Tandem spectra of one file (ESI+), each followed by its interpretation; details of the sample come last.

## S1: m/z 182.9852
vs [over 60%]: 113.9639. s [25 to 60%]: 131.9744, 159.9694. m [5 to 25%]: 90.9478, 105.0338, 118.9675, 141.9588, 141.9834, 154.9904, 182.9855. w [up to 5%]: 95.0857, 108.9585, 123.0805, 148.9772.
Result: Likely inorganic or metal-containing ion. A better scan would help confirm this. Observed at 590 s.

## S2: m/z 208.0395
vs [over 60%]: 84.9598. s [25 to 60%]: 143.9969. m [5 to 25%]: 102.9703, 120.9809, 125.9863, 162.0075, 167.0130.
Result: Likely calcium adduct ion: CaC7H10N3O2+. Observed at 590 s.

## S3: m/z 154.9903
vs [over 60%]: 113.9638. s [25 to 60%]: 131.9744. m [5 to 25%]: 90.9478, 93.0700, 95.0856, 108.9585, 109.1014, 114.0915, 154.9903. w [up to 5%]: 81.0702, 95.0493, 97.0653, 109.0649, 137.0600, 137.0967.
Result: Likely iron adduct ion: FeC4H7N2O+. Observed at 599 s.

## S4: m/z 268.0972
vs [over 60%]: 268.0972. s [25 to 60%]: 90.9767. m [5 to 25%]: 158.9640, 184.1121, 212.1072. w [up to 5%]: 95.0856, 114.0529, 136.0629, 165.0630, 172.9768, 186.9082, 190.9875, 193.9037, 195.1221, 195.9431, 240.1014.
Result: Ion formula C16H14NO3+; adduct and structure open. A better scan would help confirm this. Observed at 607 s.

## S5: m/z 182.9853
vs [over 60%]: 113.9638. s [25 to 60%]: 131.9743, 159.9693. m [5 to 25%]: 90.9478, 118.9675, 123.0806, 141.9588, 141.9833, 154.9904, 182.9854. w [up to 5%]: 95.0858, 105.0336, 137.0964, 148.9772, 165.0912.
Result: Likely inorganic or metal-containing ion. A better scan would help confirm this. Observed at 617 s.

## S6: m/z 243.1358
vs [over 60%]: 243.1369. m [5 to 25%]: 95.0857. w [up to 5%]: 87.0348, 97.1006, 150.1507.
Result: Best ion formula, uncertain: C14H20NaO2+. Observed at 617 s.
Peak assignments: 95.0857 C7H11+ (C7H9NaO2 lost) | 97.1006 C7H13+ (C7H7NaO2 lost) | 243.1369 C14H20NaO2+ (precursor)
Candidates for C14H20O2 [M+Na]+, with the chance of each: cyclohex-3-en-1-ylmethyl cyclohex-3-ene-1-carboxylate, O=C(OCC1CC=CCC1)C1CC=CCC1: 0.08 | (3-methyl-3-tricyclo[6.2.1.02,7]undec-9-enyl) acetate, CC(=O)OC1(C)CCCC2C3C=CC(C3)C21: 0.04 | something else: 0.88

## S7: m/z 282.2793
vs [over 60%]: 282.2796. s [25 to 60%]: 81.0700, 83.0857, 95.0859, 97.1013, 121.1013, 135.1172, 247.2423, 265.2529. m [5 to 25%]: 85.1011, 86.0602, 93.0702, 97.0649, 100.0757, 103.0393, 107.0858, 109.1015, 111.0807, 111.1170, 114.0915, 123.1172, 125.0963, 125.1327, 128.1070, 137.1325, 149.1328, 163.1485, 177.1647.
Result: A weak lead: FA 18:1 amide, C18H35NO, [M+H]+. Observed at 617 s.
Peak assignments: 81.0700 C6H9+ | 83.0857 C6H11+ (C12H25NO lost) | 85.1011 C6H13+ (C12H23NO lost) | 86.0602 C4H8NO+ (C14H28 lost) | 93.0702 C7H9+ (C11H27NO lost) | 95.0859 C7H11+ (C11H25NO lost) | 97.0649 C6H9O+ (C12H27N lost) | 97.1013 C7H13+ (C11H23NO lost) | 100.0757 C5H10NO+ (C13H26 lost) | 107.0858 C8H11+ (C10H25NO lost) | 109.1015 C8H13+ (C10H23NO lost) | 111.0807 C7H11O+ (C11H25N lost) | 111.1170 C8H15+ (C10H21NO lost) | 114.0915 C6H12NO+ (C12H24 lost) | 121.1013 C9H13+ (C9H23NO lost) | 123.1172 C9H15+ (C9H21NO lost) | 125.0963 C8H13O+ (C10H23N lost) | 125.1327 C9H17+ (C9H19NO lost) | 128.1070 C7H14NO+ (C11H22 lost) | 135.1172 C10H15+ (C8H21NO lost) | 137.1325 C10H17+ (C8H19NO lost) | 149.1328 C11H17+ (C7H19NO lost) | 247.2423 C18H31+ (H2O + NH3 lost) | 265.2529 C18H33O+ (NH3 lost) | 282.2796 C18H36NO+ (precursor)

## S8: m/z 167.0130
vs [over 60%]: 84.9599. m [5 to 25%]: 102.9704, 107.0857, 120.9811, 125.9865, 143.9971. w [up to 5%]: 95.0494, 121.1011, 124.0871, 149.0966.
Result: Likely inorganic or metal-containing ion. Observed at 620 s.

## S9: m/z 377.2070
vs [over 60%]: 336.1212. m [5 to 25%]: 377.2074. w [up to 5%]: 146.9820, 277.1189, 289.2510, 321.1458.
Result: Best ion formula, uncertain: C16H35NaO6P+. A better scan would help confirm this. Much of the strong signal is not assigned to this ion. Observed at 623 s.

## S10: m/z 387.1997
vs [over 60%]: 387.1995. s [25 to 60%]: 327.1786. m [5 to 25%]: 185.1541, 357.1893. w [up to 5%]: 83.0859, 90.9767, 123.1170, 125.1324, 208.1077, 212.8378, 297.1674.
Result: Best ion formula, uncertain: C17H32NaO8+. Observed at 624 s.
Peak assignments: 83.0859 C6H11+ | 125.1324 C9H17+ | 185.1541 C11H21O2+ | 297.1674 C14H26NaO5+ (C3H6O3 lost) | 327.1786 C15H28NaO6+ (C2H4O2 lost) | 357.1893 C16H30NaO7+ (CH2O lost) | 387.1995 C17H32NaO8+ (precursor)

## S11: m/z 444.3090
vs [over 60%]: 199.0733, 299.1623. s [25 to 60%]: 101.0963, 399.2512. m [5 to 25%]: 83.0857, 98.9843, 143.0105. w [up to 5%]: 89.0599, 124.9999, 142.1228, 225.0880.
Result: Ion C20H47NO7P+, likely [M+NH4]+ of C20H43O7P; structure open. Observed at 627 s.
Peak assignments: 83.0857 C6H11+ | 98.9843 H4O4P+ | 101.0963 C6H13O+ | 124.9999 C2H6O4P+ | 143.0105 C2H8O5P+ | 199.0733 C6H16O5P+ | 299.1623 C12H28O6P+ (C8H19NO lost) | 399.2512 C18H40O7P+ (C2H7N lost)
Candidates for C20H43O7P [M+NH4]+, with the chance of each: CCCCCCOCCOP(=O)(OCCOCCCC)OCCOCCCC (in silico): 0.10 | something else: 0.90

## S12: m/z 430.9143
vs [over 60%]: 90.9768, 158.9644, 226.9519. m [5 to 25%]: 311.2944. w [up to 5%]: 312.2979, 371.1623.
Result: Likely salt cluster ion: C6H6O12Na7+. Observed at 627 s.

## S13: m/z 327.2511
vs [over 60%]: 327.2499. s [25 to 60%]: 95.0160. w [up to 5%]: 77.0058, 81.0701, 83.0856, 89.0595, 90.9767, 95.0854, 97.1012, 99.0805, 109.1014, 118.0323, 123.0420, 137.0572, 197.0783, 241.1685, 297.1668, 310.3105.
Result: Ion formula C17H36NaO4+; adduct and structure open. Another ion of the same compound would help confirm this. Observed at 640 s.

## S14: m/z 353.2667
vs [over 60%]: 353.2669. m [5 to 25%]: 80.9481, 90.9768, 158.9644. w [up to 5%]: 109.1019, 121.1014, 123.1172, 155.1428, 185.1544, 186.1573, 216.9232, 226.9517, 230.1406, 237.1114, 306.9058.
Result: Best ion formula, uncertain: C19H38NaO4+. A better scan would help confirm this. Observed at 642 s.

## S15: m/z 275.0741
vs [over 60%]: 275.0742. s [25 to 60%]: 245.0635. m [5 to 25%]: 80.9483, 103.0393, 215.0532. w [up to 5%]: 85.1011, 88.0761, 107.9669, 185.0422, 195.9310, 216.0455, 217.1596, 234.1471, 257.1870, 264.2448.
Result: Best ion formula, uncertain: C9H16NaO8+. Observed at 643 s.
Peak assignments: 85.1011 C6H13+ (C3H3NaO8 lost) | 103.0393 C4H7O3+ (C5H9NaO5 lost) | 185.0422 C6H10NaO5+ (C3H6O3 lost) | 215.0532 C7H12NaO6+ (C2H4O2 lost) | 245.0635 C8H14NaO7+ (CH2O lost) | 275.0742 C9H16NaO8+ (precursor)
Candidates for C9H16O8 [M+Na]+, with the chance of each: acetyloxymethoxymethoxymethoxymethoxymethyl acetate, CC(=O)OCOCOCOCOCOC(C)=O: 0.28 | something else: 0.72

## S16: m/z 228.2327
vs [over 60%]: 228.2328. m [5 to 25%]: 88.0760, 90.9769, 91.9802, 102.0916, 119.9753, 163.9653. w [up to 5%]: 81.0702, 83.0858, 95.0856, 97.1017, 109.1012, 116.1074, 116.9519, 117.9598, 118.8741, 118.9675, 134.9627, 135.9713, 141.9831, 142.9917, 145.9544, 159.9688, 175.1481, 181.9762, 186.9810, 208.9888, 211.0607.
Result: Ion C14H30NO+, likely [M+H]+ of C14H29NO; structure open. Observed at 643 s.

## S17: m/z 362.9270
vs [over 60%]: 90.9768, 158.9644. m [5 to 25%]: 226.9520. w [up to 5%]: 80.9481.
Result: Likely inorganic or metal-containing ion. Observed at 646 s.

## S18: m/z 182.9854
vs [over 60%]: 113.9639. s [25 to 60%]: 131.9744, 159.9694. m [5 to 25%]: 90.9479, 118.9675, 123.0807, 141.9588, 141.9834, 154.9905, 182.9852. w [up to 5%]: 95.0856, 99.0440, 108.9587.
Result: Likely inorganic or metal-containing ion. A better scan would help confirm this. Observed at 647 s.

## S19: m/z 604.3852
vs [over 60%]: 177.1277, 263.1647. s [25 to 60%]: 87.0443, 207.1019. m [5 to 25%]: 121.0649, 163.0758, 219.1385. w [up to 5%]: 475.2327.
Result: [M+NH4]+ of C34H50O8, probably Cc1cc(CCC(=O)OCCOCCOCCOC(=O)CCc2cc(C)c(O)c(C(C)(C)C)c2)cc(C(C)(C)C)c1O. Class: Benzene and substituted derivatives. Observed at 647 s.
Peak assignments: 87.0443 C4H7O2+ | 121.0649 C8H9O+ | 163.0758 C10H11O2+ | 177.1277 C12H17O+ (*Cc1cc(C)c(O)c(C(C)(C)C)c1) | 207.1019 C12H15O3+ | 219.1385 C14H19O2+ (*C(=O)CCc1cc(C)c(O)c(C(C)(C)C)c1) | 263.1647 C16H23O3+ (*CCOC(=O)CCc1cc(C)c(O)c(C(C)(C)C)c1)
Candidates for C34H50O8 [M+NH4]+, with the chance of each: Cc1cc(CCC(=O)OCCOCCOCCOC(=O)CCc2cc(C)c(O)c(C(C)(C)C)c2)cc(C(C)(C)C)c1O: 0.85 | something else: 0.15

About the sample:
Instrument: Q Exactive
Run type: pooled QC
Title: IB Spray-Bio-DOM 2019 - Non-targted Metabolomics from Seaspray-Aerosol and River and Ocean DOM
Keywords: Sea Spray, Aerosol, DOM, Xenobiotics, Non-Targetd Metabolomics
